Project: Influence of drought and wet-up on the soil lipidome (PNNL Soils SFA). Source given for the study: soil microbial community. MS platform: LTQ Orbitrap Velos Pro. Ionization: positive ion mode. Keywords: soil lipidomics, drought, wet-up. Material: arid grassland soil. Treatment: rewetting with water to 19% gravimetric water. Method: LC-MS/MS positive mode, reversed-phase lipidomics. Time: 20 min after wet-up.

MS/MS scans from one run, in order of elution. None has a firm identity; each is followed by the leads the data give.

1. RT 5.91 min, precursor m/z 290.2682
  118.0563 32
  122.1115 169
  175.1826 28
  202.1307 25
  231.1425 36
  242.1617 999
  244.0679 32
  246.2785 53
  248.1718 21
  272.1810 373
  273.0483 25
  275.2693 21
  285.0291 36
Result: Tentative composition C16H36NO3+. This scan alone may not settle the call. Some main peaks are unassigned, so the spectrum may be mixed.

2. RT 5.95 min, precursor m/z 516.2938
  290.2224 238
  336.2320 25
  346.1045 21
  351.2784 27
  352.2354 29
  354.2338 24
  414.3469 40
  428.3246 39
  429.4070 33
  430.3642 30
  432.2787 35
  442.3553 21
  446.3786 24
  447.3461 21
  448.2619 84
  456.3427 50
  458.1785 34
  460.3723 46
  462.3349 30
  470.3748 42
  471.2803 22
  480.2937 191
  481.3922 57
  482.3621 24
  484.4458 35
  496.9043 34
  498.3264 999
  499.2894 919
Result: Tentative composition C29H42NO7+.

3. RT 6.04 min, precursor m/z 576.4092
  121.0644 234 (C8H9O+)
  131.0700 53 (C6H11O3+)
  133.0856 999 (C6H13O3+)
  147.0800 129 (C10H11O+)
  149.0956 45 (C10H13O+)
  163.1114 25
  165.0906 396 (C10H13O2+)
  167.1062 42 (C10H15O2+)
  175.0960 31
  177.1116 292 (C8H17O4+)
  191.1062 65 (C12H15O2+)
  193.1219 25
  209.1167 167 (C12H17O3+)
  211.1324 33
  221.1379 51 (C10H21O5+)
  233.1893 440 (C16H25O+)
  235.1323 32
  259.2048 70 (C18H27O+)
  275.2364 26
  277.2154 925 (C18H29O2+)
  290.2682 25
  303.2310 28
  315.1784 25
  321.2418 106
  359.2058 35
  403.2318 26
  447.2578 137 (C22H39O9+)
  559.3824 78 (C30H55O9+ loss of NH3)
Result: [M+NH4]+ of C30H54O9; best candidate, uncertain: Anapoe-X-114, CC(C)(C)CC(C)(C)c1ccc(OCCOCCOCCOCCOCCOCCOCCOCCO)cc1. Likely class: Benzene and substituted derivatives. Estimated probability 0.61.
Possible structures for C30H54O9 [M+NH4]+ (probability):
Anapoe-X-114, CC(C)(C)CC(C)(C)c1ccc(OCCOCCOCCOCCOCCOCCOCCOCCO)cc1 (0.61)
other (0.39)

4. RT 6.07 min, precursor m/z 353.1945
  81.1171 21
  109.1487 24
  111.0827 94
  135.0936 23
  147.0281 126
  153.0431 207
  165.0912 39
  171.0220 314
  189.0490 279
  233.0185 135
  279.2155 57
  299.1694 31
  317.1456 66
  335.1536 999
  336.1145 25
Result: Composition C19H29O6+; not identified further. This scan alone may not settle the call. Some main peaks are unassigned, so the spectrum may be mixed.

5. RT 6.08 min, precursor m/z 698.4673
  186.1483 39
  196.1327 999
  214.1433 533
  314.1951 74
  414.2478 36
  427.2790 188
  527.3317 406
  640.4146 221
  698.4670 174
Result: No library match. No formula scored well.

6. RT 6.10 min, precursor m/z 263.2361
  93.0694 21 (C7H9+)
  95.0850 137 (C7H11+)
  97.1006 17 (C7H13+)
  99.0801 14 (C6H11O+)
  105.0695 17 (C8H9+)
  107.0851 26 (C8H11+)
  109.1008 136 (C8H13+)
  113.0957 15 (C7H13O+)
  119.0852 26 (C9H11+)
  121.1008 52 (C9H13+)
  123.1165 91 (C9H15+)
  127.1114 12 (C8H15O+)
  133.1009 50 (C10H13+)
  135.1165 47 (C10H15+)
  137.1322 51 (C10H17+)
  147.1166 40 (C11H15+)
  149.1322 45 (C11H17+)
  151.1479 32 (C11H19+)
  161.1322 44 (C12H17+)
  163.1478 44 (C12H19+)
  165.1634 37 (C12H21+ loss of C6H10O)
  175.1478 37 (C13H19+ loss of C5H12O)
  177.1635 14 (C13H21+ loss of C5H10O)
  179.1791 18 (C13H23+ loss of C5H8O)
  189.1634 25 (C14H21+ loss of C4H10O)
  245.2259 265 (C18H29+ loss of H2O)
  246.1433 17
  263.2362 999 (C18H31O+ precursor)
Result: Composition C18H31O+; not identified further. Likely class: Fatty Acyls. Estimated probability 1.00.

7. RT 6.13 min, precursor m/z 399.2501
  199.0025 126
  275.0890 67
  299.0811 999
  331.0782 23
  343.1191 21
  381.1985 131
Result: Composition C18H40O7P+; not identified further. This scan alone may not settle the call. Some main peaks are unassigned, so the spectrum may be mixed.

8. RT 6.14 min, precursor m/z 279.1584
  93.0693 95 (C7H9+)
  95.0850 345 (C7H11+)
  107.0851 113 (C8H11+)
  109.1008 322 (C8H13+)
  113.0956 149 (C7H13O+)
  121.1008 547 (C9H13+)
  123.0800 130 (C8H11O+)
  123.1165 454 (C9H15+)
  133.1009 190 (C10H13+)
  135.1165 282 (C10H15+)
  137.1322 211 (C10H17+)
  139.1116 110 (C9H15O+)
  141.1272 999 (C9H17O+)
  147.1164 108 (C11H15+)
  149.0230 458 (C8H5O3+)
  149.1324 130 (C11H17+)
  151.1475 93 (C11H19+)
  153.1268 221 (C10H17O+)
  173.1319 108 (C13H17+)
  181.1217 92 (C11H17O2+ loss of C5H6O2)
  181.1581 133 (C12H21O+ loss of C4H2O3)
  195.1370 96 (C12H19O2+ loss of C4H4O2)
  219.2104 132
  233.2257 119
  243.2101 271
  261.1112 151
  261.2206 970
  262.2242 117
Result: C16H23O4+; most likely C16H22O4 as [M+H]+. No structure assigned. Estimated probability 0.78.
